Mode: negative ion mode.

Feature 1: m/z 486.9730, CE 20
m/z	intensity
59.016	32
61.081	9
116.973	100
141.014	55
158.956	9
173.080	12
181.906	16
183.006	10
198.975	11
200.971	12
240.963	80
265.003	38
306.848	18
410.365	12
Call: Likely inorganic or metal-containing ion. RT 1013 s.

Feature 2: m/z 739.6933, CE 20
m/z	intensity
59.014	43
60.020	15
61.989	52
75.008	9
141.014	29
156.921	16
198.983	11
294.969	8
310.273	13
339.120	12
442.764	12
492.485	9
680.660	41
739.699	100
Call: Small ions: 75.008 C2H3O3-, 59.014 C2H3O2-. RT 768 s.

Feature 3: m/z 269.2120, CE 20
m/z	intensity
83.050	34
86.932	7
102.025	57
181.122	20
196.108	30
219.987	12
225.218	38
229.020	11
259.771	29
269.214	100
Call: Ion formula probably C16H29O3-. This spectrum alone may not be enough to confirm it. The spectrum may be mixed. RT 877 s.

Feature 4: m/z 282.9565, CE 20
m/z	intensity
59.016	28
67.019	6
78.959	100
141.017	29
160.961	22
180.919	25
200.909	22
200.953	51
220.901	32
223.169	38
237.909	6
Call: Likely inorganic or metal-containing ion. The spectrum may be mixed. RT 1120 s.

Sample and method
Source given for the study: Mesocricetus auratus
Instrument: Agilent 6545 QTOF
Sample: material: Brain; chromatography: Reversed phase; Agilent InfinityLab Poroshell 120 EC-C18 (100 x 3mm,2.7um)
Project: Advanced Lipidomics Using UHPLC-ESI-QTOF-MS/MS Reveals Novel Lipids in Hibernating Syrian Hamsters
